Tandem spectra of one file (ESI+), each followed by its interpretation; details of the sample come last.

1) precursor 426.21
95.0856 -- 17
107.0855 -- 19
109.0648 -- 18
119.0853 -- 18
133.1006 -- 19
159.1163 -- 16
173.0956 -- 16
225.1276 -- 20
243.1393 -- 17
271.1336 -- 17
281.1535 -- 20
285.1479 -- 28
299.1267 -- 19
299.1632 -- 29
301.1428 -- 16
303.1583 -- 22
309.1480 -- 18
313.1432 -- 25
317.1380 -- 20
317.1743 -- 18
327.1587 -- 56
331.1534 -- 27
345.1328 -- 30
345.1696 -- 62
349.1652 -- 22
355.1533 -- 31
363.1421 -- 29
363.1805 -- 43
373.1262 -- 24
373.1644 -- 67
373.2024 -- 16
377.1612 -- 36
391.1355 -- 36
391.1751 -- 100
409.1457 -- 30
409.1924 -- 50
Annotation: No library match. No formula scored well. By mass alone: 173.0956 C12H13O+, 159.1163 C12H15+, 119.0853 C9H11+, 109.0648 C7H9O+, 107.0855 C8H11+, 95.0856 C7H11+. Elutes at 6.0 min.

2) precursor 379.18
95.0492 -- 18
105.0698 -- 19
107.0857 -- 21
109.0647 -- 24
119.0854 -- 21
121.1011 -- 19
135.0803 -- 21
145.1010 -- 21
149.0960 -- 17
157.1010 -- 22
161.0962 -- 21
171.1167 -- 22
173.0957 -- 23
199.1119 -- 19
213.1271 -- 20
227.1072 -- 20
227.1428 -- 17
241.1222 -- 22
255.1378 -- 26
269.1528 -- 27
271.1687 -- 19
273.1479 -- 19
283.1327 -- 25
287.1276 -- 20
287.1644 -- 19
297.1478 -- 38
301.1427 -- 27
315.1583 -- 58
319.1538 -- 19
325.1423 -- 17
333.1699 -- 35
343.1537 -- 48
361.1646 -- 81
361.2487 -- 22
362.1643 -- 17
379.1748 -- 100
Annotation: Likely calcium adduct ion: CaC16H34NO4Cl+. Estimated probability 0.54. Elutes at 6.0 min.

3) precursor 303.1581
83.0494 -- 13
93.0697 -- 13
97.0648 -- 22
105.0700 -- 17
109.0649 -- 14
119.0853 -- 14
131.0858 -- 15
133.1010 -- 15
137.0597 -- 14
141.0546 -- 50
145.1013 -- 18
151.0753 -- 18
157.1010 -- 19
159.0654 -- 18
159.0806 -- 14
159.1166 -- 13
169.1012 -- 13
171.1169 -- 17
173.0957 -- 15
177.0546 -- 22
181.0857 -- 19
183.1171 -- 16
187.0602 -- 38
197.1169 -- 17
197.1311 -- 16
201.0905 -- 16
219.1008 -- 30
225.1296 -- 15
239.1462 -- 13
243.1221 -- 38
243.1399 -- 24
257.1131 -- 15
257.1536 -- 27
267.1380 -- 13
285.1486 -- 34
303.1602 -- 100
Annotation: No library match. No formula scored well. By mass alone: 173.0957 C12H13O+, 171.1169 C13H15+, 169.1012 C13H13+, 159.1166 C12H15+, 159.0654 C7H11O4+, 157.1010 C12H13+, 151.0753 C9H11O2+, 141.0546 C7H9O3+, 137.0597 C8H9O2+, 131.0858 C10H11+, 119.0853 C9H11+, 109.0649 C7H9O+, 105.0700 C8H9+, 97.0648 C6H9O+, 93.0697 C7H9+, 83.0494 C5H7O+. Elutes at 6.0 min.

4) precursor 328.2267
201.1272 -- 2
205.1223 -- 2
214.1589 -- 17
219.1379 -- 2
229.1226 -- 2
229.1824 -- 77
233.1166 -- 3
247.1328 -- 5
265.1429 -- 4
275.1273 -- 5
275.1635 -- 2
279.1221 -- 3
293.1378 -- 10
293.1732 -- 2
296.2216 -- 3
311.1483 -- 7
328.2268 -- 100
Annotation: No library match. No formula scored well. Elutes at 6.0 min.

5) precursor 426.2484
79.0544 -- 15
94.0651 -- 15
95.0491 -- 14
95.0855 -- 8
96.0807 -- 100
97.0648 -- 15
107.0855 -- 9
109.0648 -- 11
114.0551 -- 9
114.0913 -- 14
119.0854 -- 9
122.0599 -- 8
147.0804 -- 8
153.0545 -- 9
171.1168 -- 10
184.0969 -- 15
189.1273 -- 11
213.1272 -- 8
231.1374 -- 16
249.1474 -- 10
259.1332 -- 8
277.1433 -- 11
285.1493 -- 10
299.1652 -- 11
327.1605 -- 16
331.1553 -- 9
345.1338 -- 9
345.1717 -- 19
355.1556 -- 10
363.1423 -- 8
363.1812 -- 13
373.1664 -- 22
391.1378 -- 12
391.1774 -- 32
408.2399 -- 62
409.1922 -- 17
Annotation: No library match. No formula scored well. By mass alone: 171.1168 C13H15+, 153.0545 C8H9O3+, 122.0599 C7H8NO+, 119.0854 C9H11+, 114.0913 C6H12NO+, 114.0551 C5H8NO2+, 109.0648 C7H9O+, 107.0855 C8H11+, 97.0648 C6H9O+, 96.0807 C6H10N+, 95.0855 C7H11+, 95.0491 C6H7O+, 94.0651 C6H8N+, 79.0544 C6H7+. Elutes at 6.1 min.

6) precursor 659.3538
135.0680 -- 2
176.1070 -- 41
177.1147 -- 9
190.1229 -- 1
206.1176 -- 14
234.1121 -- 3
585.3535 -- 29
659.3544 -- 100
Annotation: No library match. No formula scored well. Elutes at 6.1 min.

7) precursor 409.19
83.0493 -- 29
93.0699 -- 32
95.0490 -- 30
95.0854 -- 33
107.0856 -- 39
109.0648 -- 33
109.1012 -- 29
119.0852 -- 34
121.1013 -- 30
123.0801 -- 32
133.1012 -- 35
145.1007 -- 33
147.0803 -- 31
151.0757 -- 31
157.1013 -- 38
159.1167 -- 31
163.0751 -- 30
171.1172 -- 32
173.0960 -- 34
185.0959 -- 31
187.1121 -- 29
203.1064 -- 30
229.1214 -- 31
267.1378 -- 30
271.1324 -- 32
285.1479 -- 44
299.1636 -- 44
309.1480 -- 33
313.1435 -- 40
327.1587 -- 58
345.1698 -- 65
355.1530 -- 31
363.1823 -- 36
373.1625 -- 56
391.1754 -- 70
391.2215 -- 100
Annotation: Likely metal adduct ion. Estimated probability 0.55. Elutes at 6.1 min.

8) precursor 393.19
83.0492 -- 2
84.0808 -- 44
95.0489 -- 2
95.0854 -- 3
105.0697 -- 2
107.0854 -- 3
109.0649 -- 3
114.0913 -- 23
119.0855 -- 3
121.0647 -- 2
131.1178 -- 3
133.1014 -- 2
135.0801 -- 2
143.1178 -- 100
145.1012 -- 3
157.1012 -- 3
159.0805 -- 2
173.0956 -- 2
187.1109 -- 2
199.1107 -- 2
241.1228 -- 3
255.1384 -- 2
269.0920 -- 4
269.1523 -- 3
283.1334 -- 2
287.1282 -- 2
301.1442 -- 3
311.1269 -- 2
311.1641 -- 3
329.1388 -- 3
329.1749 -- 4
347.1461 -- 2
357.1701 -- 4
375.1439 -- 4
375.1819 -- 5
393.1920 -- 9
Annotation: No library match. No formula scored well. By mass alone: 143.1178 C7H15N2O+, 114.0913 C6H12NO+, 84.0808 C5H10N+. Elutes at 6.1 min.

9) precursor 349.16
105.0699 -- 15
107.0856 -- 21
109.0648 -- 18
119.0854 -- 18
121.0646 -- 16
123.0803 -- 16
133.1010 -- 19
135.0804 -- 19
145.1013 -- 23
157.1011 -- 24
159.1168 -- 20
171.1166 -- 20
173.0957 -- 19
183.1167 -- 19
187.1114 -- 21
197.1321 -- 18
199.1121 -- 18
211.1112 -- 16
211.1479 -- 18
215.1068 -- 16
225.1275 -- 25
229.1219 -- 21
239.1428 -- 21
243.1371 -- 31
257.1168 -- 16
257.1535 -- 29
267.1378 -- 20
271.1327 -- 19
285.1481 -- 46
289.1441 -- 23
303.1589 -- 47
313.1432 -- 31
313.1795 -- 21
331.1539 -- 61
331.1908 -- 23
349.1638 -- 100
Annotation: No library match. No formula scored well. By mass alone: 171.1166 C13H15+, 159.1168 C12H15+, 157.1011 C12H13+, 135.0804 C9H11O+, 123.0803 C8H11O+, 121.0646 C8H9O+, 119.0854 C9H11+, 109.0648 C7H9O+, 107.0856 C8H11+, 105.0699 C8H9+. Elutes at 6.1 min.

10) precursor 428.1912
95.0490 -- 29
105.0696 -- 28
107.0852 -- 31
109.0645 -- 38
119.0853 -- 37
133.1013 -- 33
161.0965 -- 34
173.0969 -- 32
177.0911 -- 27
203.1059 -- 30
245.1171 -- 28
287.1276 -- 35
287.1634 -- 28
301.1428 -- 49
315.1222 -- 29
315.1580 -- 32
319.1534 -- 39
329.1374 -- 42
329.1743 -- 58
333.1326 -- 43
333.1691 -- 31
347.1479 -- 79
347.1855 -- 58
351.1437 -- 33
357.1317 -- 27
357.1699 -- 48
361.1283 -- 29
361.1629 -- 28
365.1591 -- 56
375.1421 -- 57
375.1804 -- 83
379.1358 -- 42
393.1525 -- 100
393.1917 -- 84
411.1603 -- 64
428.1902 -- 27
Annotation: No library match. No formula scored well. By mass alone: 119.0853 C9H11+, 109.0645 C7H9O+, 107.0852 C8H11+, 105.0696 C8H9+, 95.0490 C6H7O+. Elutes at 6.1 min.

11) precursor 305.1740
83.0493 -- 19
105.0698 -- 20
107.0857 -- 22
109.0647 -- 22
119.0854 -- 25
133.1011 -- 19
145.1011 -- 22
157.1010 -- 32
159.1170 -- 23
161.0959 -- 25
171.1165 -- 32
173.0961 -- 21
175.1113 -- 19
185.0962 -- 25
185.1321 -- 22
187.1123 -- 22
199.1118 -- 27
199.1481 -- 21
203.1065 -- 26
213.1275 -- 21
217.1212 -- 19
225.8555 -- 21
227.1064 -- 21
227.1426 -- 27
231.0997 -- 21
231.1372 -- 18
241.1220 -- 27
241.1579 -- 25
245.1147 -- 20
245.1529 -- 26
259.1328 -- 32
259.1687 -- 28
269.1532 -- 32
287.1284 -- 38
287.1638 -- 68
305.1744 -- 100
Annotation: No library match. No formula scored well. By mass alone: 171.1165 C13H15+, 159.1170 C12H15+, 157.1010 C12H13+, 119.0854 C9H11+, 109.0647 C7H9O+, 107.0857 C8H11+, 105.0698 C8H9+, 83.0493 C5H7O+. Elutes at 6.1 min.

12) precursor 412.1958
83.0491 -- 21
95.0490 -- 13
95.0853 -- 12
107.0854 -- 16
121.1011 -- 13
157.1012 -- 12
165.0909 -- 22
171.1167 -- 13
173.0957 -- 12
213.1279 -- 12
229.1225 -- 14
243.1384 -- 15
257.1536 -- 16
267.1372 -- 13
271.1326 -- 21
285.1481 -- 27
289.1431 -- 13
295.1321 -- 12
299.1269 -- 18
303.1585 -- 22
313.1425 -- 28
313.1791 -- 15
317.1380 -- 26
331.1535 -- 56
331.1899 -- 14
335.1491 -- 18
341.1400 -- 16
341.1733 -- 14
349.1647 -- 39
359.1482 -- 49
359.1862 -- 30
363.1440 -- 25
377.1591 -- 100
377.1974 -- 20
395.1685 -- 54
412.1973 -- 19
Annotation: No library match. No formula scored well. By mass alone: 171.1167 C13H15+, 165.0909 C10H13O2+, 157.1012 C12H13+, 121.1011 C9H13+, 107.0854 C8H11+, 95.0853 C7H11+, 95.0490 C6H7O+, 83.0491 C5H7O+. Elutes at 6.1 min.

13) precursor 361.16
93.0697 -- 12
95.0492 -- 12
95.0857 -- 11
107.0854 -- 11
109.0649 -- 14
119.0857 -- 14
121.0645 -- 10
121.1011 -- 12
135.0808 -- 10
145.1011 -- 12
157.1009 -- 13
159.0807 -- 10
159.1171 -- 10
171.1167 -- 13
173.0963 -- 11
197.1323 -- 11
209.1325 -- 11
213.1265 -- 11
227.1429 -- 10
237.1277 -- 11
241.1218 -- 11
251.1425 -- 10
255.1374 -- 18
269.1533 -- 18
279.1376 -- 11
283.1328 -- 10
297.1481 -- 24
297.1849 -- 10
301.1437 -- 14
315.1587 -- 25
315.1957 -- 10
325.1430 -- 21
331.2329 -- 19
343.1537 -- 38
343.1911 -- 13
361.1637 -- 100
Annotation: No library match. No formula scored well. By mass alone: 171.1167 C13H15+, 159.1171 C12H15+, 157.1009 C12H13+, 135.0808 C9H11O+, 121.1011 C9H13+, 121.0645 C8H9O+, 119.0857 C9H11+, 109.0649 C7H9O+, 107.0854 C8H11+, 95.0857 C7H11+, 95.0492 C6H7O+, 93.0697 C7H9+. Elutes at 6.2 min.

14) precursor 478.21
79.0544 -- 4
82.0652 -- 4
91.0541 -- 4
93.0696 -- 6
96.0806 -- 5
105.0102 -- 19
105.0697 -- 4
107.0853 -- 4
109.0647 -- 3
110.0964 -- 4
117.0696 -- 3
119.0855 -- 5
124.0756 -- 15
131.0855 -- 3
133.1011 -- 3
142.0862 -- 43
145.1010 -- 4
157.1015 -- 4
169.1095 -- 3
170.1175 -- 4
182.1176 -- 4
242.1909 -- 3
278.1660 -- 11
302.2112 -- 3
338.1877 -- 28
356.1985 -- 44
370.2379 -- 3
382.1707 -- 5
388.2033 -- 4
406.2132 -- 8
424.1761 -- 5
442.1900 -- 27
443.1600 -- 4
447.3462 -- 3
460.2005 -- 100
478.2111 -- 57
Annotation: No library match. No formula scored well. By mass alone: 142.0862 C7H12NO2+, 124.0756 C7H10NO+, 119.0855 C9H11+, 93.0696 C7H9+. Elutes at 6.2 min.

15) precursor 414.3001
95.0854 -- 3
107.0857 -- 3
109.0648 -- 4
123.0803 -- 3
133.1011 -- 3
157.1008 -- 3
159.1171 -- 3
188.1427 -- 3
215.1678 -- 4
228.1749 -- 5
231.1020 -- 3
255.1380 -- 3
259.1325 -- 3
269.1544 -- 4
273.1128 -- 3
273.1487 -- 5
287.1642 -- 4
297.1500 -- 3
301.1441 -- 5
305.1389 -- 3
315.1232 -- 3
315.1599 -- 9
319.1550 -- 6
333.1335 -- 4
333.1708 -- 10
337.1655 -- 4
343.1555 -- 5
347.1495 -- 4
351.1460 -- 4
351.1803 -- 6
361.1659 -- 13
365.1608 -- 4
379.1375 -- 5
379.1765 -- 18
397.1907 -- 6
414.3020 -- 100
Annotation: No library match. No formula scored well. By mass alone: 159.1171 C12H15+, 157.1008 C12H13+, 123.0803 C8H11O+, 109.0648 C7H9O+, 107.0857 C8H11+, 95.0854 C7H11+. Elutes at 6.2 min.

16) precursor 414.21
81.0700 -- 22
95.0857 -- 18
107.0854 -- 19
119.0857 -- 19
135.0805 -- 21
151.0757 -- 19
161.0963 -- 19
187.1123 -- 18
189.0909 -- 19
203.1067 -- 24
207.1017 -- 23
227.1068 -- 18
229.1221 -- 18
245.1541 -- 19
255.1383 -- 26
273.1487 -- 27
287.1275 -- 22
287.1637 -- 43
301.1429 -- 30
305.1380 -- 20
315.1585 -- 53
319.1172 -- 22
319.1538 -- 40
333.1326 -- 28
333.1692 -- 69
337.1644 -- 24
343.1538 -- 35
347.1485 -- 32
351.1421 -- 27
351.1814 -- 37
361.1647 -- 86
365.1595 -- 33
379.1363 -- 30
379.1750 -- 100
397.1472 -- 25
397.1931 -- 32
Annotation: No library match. No formula scored well. By mass alone: 151.0757 C9H11O2+, 135.0805 C9H11O+, 119.0857 C9H11+, 107.0854 C8H11+, 95.0857 C7H11+, 81.0700 C6H9+. Elutes at 6.2 min.
